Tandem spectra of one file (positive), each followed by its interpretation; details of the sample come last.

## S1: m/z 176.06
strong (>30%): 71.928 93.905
Likely inorganic or metal-containing ion. This scan alone may not settle the call. It comes off at 19.3 min.

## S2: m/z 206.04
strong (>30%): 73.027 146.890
Likely inorganic or metal-containing ion. This scan alone may not settle the call. It comes off at 19.3 min.

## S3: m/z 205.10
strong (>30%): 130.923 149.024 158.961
Likely inorganic or metal-containing ion. This scan alone may not settle the call. It comes off at 19.4 min.

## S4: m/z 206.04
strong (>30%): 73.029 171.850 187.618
Likely inorganic or metal-containing ion. This scan alone may not settle the call. It comes off at 19.4 min.

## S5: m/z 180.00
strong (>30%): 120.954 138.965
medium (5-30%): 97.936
Likely inorganic or metal-containing ion. This scan alone may not settle the call. It comes off at 19.5 min.

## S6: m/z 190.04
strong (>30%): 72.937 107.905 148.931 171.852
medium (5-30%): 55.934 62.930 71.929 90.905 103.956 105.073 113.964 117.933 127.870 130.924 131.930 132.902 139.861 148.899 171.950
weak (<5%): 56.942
Likely inorganic or metal-containing ion. It comes off at 19.5 min.

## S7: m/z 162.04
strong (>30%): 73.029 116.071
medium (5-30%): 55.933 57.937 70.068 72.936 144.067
Fragments with one fitting formula: 73.029 C3H5O2+. It comes off at 19.6 min.

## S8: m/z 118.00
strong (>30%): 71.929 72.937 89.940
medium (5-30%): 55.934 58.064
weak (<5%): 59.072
Likely inorganic or metal-containing ion. It comes off at 19.6 min.

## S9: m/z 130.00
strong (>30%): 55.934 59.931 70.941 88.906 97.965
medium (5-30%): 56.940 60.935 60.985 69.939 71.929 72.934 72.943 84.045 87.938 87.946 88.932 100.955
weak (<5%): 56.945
Likely inorganic or metal-containing ion. It comes off at 19.6 min.

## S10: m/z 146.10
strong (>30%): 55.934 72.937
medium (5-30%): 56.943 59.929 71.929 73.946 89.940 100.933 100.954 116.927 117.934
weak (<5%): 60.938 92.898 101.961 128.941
Likely inorganic or metal-containing ion. It comes off at 19.7 min.

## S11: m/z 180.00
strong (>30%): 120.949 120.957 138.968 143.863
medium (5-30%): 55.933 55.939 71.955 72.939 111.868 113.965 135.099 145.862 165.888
Likely inorganic or metal-containing ion. This scan alone may not settle the call. It comes off at 19.7 min.

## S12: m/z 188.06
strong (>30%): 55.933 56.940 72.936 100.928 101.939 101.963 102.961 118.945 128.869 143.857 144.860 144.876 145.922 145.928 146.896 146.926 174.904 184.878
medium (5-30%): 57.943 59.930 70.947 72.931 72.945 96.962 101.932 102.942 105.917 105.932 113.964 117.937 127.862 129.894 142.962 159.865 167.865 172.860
Likely inorganic or metal-containing ion. This scan alone may not settle the call. It comes off at 19.7 min.

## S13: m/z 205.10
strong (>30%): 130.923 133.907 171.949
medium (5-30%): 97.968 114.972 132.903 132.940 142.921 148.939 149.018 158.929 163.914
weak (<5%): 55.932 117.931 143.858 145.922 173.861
Likely inorganic or metal-containing ion. It comes off at 19.7 min.

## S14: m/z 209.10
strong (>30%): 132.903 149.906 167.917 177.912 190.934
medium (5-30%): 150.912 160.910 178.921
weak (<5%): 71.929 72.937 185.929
Likely inorganic or metal-containing ion. It comes off at 19.7 min.

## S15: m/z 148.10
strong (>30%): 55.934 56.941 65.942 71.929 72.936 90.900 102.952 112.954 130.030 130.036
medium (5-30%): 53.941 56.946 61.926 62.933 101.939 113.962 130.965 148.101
Likely inorganic or metal-containing ion. It comes off at 19.7 min.

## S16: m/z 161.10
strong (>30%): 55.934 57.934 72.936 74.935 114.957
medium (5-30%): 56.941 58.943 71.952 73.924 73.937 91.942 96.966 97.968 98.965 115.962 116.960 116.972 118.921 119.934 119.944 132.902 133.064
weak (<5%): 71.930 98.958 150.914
Likely inorganic or metal-containing ion. It comes off at 19.7 min.

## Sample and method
Organism: Mus musculus
MS platform: ABI Sciex 5600 TripleTOF
Genotype: Ahr heterozygous (Ahr+/-)
Material: serum
Treatment: none (chow diet)
Sample: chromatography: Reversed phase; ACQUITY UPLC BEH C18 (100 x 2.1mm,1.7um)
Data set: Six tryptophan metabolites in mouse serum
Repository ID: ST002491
